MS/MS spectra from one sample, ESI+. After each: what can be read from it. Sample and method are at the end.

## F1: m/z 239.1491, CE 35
45.033  999 = C2H5O+, 49.009  26, 49.064  25, 70.957  32, 81.070  27, 89.059  451 = C4H9O2+, 98.961  52, 105.033  29, 116.972  115, 133.085  95 = C6H13O3+, 157.974  35, 202.942  26, 219.961  27, 235.887  27
Likely pentaethylene glycol, OCCOCCOCCOCCOCCO or a close isomer (C10H22O6, [M+H]+). Likely class: Organooxygen compounds. Observed at 10.5 min.
Ranked candidates for C10H22O6 [M+H]+: pentaethylene glycol, OCCOCCOCCOCCOCCO 0.48; not listed 0.52

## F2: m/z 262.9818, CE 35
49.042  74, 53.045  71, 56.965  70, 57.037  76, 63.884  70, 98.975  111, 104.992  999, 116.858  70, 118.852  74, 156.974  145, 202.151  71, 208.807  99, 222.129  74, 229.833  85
Reads as inorganic or metal-containing ion. This scan alone may not settle the call. Observed at 10.5 min.

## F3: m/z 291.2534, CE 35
57.070  557 = C4H9+, 71.085  370 = C5H11+, 85.101  261 = C6H13+, 89.059  999, 107.879  67, 133.086  190, 151.096  171 = C6H15O4+
Likely 2-[2-(2-decoxyethoxy)ethoxy]ethanol, CCCCCCCCCCOCCOCCOCCO or a close isomer (C16H34O4, [M+H]+). Likely class: Organooxygen compounds. Observed at 10.5 min.
Ranked candidates for C16H34O4 [M+H]+: 2-[2-(2-decoxyethoxy)ethoxy]ethanol, CCCCCCCCCCOCCOCCOCCO 0.73; not listed 0.27

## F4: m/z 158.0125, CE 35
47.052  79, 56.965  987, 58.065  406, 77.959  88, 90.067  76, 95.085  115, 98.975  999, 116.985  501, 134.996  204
Reads as inorganic or metal-containing ion. Observed at 10.5 min.

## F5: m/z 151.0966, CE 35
42.034  33, 43.018  16, 45.033  999 = C2H5O+, 89.059  70 = C4H9O2+ (piece *CCOCCO)
[M+H]+ of C6H14O4, probably Triethylene glycol, OCCOCCOCCO. Observed at 10.5 min.
Ranked candidates for C6H14O4 [M+H]+: Triethylene glycol, OCCOCCOCCO 0.77; not listed 0.23

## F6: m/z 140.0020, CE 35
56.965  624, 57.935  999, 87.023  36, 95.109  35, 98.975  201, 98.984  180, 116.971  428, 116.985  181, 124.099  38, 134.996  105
Reads as inorganic or metal-containing ion. Observed at 10.5 min.

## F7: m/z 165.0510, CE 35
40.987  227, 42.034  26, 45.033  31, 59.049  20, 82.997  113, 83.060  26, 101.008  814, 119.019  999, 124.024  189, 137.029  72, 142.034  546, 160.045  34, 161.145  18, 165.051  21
Probably not a sample metabolite as such: magnesium adduct ion, MgC6H9N2O2+. Observed at 10.5 min.

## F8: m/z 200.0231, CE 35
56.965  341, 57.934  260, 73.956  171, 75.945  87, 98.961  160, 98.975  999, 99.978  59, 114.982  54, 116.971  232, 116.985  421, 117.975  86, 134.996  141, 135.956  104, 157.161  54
Reads as inorganic or metal-containing ion. Observed at 10.5 min.

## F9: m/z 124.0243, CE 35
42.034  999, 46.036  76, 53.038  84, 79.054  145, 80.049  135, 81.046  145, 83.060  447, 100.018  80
Unknown. Observed at 10.6 min.

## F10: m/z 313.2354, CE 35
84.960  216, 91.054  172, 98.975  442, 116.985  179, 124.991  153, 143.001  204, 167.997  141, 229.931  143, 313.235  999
Composition C16H34NaO4+; not identified further. This ion alone may not settle the call. Much of the strong signal is not assigned to this ion. Observed at 10.6 min.

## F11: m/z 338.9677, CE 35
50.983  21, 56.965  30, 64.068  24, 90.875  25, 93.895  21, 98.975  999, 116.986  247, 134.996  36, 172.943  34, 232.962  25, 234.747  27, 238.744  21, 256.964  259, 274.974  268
Reads as inorganic or metal-containing ion. Observed at 10.6 min.

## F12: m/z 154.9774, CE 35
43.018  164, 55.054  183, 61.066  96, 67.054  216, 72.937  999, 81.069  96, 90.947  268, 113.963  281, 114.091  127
Reads as inorganic or metal-containing ion. Observed at 10.6 min.

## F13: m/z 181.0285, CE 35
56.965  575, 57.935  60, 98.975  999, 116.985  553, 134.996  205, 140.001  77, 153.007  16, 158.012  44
Reads as inorganic or metal-containing ion. Observed at 10.6 min.

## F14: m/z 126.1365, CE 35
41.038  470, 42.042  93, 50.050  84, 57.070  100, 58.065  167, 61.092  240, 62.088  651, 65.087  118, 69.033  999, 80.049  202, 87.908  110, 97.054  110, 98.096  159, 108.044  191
No annotation. Observed at 10.6 min.

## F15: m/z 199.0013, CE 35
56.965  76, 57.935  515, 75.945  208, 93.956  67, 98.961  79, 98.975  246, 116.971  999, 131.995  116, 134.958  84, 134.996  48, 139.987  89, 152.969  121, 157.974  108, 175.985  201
Reads as inorganic or metal-containing ion. Observed at 10.6 min.

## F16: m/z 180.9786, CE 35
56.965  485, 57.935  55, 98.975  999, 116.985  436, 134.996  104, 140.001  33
Reads as inorganic or metal-containing ion. The spectrum may be mixed. Observed at 10.6 min.

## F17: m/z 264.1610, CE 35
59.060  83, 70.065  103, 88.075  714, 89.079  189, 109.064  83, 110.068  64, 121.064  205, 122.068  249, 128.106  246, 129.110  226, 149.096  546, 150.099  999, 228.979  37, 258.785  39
Small ions: 128.106 C7H14NO+, 109.064 C7H9O+, 88.075 C4H10NO+, 70.065 C4H8N+, 59.060 C2H7N2+. Observed at 10.6 min.

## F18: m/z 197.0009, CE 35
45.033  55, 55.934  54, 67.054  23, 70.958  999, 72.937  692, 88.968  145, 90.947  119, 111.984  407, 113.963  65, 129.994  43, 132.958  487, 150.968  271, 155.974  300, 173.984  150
Reads as inorganic or metal-containing ion. Observed at 10.6 min.

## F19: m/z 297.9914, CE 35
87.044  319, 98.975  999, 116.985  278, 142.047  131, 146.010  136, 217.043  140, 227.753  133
Reads as inorganic or metal-containing ion. Observed at 10.6 min.

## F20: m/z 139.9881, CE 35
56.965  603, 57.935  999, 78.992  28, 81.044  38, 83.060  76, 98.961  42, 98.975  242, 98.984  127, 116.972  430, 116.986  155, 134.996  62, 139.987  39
Reads as inorganic or metal-containing ion. The spectrum may be mixed. Observed at 10.6 min.

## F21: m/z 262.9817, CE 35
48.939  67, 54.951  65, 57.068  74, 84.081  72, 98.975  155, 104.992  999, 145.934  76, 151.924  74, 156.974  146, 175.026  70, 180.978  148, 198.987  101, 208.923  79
Reads as inorganic or metal-containing ion. Observed at 10.6 min.

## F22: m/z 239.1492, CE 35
43.018  32, 45.033  999 = C2H5O+, 57.935  24, 73.028  30, 89.059  390 = C4H9O2+, 98.961  24, 98.975  35, 111.984  23, 116.971  98, 132.958  31, 133.085  110 = C6H13O3+, 157.975  23
Likely pentaethylene glycol, OCCOCCOCCOCCOCCO or a close isomer (C10H22O6, [M+H]+). Observed at 10.6 min.
Ranked candidates for C10H22O6 [M+H]+: pentaethylene glycol, OCCOCCOCCOCCOCCO 0.48; not listed 0.52

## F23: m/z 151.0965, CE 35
42.034  66, 45.033  999 = C2H5O+, 89.059  72 = C4H9O2+ (piece *CCOCCO)
[M+H]+ of C6H14O4, probably Triethylene glycol, OCCOCCOCCO. Observed at 10.6 min.
Ranked candidates for C6H14O4 [M+H]+: Triethylene glycol, OCCOCCOCCO 0.77; not listed 0.23

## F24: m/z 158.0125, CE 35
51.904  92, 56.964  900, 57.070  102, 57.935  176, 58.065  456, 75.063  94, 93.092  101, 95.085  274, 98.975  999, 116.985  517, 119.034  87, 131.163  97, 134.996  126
Reads as inorganic or metal-containing ion. Observed at 10.6 min.

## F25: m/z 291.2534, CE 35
57.070  593 = C4H9+, 71.085  285 = C5H11+, 85.101  240 = C6H13+, 89.059  999, 95.043  68, 96.990  60, 121.937  67, 133.086  99, 151.097  133 = C6H15O4+, 155.833  74, 174.866  61, 189.872  72, 199.880  71
Likely 2-[2-(2-decoxyethoxy)ethoxy]ethanol, CCCCCCCCCCOCCOCCOCCO or a close isomer (C16H34O4, [M+H]+). Observed at 10.6 min.
Ranked candidates for C16H34O4 [M+H]+: 2-[2-(2-decoxyethoxy)ethoxy]ethanol, CCCCCCCCCCOCCOCCOCCO 0.71; not listed 0.29

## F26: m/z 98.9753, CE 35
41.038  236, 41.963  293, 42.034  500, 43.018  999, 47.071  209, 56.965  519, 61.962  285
Precursor loses C2H2O to 56.965. Observed at 10.6 min.

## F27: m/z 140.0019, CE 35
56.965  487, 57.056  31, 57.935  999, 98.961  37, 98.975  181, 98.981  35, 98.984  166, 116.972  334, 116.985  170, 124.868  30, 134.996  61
Reads as inorganic or metal-containing ion. Observed at 10.6 min.

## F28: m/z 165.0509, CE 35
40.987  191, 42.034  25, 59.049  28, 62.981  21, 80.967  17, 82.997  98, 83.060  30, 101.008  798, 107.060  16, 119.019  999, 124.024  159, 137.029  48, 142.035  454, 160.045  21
Probably not a sample metabolite as such: magnesium adduct ion, MgC6H9N2O2+. Observed at 10.6 min.

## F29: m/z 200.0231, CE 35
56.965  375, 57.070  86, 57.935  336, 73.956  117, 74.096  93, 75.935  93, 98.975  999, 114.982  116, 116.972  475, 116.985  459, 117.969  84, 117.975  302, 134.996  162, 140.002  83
Reads as inorganic or metal-containing ion. Observed at 10.6 min.

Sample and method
Organism or sample type: Homo sapiens
Acquired on: Thermo Orbitrap Fusion Lumos Tribrid
Study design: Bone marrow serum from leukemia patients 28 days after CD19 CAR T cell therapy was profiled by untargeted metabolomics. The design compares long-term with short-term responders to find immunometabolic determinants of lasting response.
Sample metadata: method: HILIC positive; time: day 28 after CAR T infusion; clinical group: leukemia, long-term responder to CD19 CAR T therapy; material: bone marrow serum; treatment: CD19 CAR T cell therapy
Project: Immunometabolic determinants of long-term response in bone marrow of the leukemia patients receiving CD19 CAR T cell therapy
